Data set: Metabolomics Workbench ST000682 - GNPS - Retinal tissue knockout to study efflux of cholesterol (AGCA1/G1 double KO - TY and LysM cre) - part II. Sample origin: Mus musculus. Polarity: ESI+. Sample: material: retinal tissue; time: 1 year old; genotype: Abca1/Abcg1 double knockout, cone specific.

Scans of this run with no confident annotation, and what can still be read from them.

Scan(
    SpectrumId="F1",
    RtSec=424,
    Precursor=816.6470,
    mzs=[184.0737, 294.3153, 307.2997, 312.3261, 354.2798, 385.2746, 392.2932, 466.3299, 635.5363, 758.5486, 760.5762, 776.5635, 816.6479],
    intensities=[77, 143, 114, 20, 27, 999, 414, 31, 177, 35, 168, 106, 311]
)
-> Likely the lipid PC 38:1 (C46H90NO8P, [M+H]+). A better scan would help confirm this. Estimated probability 0.85.
Assigned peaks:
- 184.0737 C5H15NO4P+
- 294.3153 C20H40N+
- 307.2997 C21H39O+
- 385.2746 C25H37O3+
- 816.6479 precursor

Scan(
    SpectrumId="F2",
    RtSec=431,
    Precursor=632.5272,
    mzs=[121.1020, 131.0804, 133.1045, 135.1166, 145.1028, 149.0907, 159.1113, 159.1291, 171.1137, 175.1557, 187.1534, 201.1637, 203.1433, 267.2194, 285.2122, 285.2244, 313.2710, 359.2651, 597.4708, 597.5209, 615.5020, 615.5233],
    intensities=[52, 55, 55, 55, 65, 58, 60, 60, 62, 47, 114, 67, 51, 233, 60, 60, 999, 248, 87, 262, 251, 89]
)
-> Ion formula C39H70NO5+; adduct and structure open.

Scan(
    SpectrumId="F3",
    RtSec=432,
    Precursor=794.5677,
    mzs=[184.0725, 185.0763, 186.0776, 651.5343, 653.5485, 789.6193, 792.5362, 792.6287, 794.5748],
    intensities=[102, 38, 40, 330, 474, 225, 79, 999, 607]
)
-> Best ion formula, uncertain: C45H81NO8P+.

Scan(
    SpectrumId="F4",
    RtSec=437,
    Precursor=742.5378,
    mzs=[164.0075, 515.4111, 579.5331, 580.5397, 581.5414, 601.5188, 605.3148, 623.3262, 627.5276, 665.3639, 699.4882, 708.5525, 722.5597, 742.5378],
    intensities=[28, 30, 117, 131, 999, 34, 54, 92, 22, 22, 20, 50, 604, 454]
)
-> Likely the lipid PE 34:0 (C39H78NO8P, [M+Na]+). Estimated probability 0.84.

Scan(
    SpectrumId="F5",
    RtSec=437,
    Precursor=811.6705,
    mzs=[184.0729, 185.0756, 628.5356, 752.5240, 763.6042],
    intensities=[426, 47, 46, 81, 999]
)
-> Best ion formula, uncertain: C47H92N2O6P+.

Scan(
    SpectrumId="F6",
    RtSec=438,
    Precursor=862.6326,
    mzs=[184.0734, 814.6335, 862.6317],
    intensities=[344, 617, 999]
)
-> Best ion formula, uncertain: C50H89NO8P+.

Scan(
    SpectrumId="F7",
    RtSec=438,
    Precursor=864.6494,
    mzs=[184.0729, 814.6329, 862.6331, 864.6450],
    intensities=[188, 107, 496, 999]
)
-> Best ion formula, uncertain: C50H91NO8P+.

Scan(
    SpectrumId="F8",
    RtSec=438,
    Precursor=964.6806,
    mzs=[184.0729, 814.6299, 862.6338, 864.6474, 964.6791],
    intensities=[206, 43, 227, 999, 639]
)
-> C58H95NO8P+; most likely C58H94NO8P as [M+H]+. No structure assigned. A better scan would help confirm this. Estimated probability 0.75.
Assigned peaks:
- 184.0729 C5H15NO4P+
- 964.6791 precursor

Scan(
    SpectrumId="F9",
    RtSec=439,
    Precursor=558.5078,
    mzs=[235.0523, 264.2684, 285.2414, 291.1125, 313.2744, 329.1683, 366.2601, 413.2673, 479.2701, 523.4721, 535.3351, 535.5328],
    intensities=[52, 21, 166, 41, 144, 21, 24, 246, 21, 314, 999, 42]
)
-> Ion formula C33H68NO5+; adduct and structure open. Some main peaks are unassigned, so the spectrum may be mixed.

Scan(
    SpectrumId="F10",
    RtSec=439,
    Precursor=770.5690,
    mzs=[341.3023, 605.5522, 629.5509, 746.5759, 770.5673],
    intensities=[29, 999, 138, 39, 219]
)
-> Best ion formula, uncertain: C43H81NO8P+. Likely class: Glycerophospholipids. Estimated probability 0.87.
Assigned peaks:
- 605.5522 C39H73O4+
- 629.5509 C41H73O4+
- 770.5673 precursor

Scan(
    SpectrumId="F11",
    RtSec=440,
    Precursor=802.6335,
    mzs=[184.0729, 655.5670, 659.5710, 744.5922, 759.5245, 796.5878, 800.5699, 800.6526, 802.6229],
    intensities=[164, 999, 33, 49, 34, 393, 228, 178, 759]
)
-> Best ion formula, uncertain: C45H89NO8P+. Estimated probability 0.65.
Assigned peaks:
- 184.0729 C5H15NO4P+
- 655.5670 C43H75O4+
- 744.5922 C42H83NO7P+ loss of C3H6O
- 802.6229 precursor

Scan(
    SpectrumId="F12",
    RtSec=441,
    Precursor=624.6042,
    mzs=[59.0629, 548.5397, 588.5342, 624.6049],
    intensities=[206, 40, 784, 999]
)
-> Likely inorganic or metal-containing ion. Estimated probability 0.80.

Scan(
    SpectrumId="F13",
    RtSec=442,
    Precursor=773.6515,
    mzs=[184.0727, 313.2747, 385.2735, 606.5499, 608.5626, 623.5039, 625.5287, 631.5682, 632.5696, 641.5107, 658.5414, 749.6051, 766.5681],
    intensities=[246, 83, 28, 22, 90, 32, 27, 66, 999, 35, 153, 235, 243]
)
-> Best ion formula, uncertain: C44H90N2O6P+. A better scan would help confirm this.

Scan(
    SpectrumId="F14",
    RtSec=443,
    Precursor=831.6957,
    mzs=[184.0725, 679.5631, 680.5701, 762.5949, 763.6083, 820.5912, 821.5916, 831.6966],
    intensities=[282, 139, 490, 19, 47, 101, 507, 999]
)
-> Best ion formula, uncertain: C47H96N2O7P+.

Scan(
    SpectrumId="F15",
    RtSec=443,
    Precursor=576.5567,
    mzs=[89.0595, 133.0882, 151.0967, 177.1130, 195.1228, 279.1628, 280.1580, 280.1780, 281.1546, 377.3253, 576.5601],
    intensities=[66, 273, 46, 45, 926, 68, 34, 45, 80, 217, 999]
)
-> C34H74NO5+; most likely C34H70O5 as [M+NH4]+. No structure assigned. Estimated probability 0.83.
Possible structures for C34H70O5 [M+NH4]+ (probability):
- CCCCCCCCCCCCCCCCCCCCCCCCCCOCCOCCOCCOCCO (in silico), p=0.17
- CCCCCCCCCCCCCOCCOCCOCCOCCOCCCCCCCCCCCCC, p=0.07
- other, p=0.76
Assigned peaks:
- 151.0967 C6H15O4+
- 195.1228 C8H19O5+
- 377.3253 C21H45O5+
- 576.5601 precursor
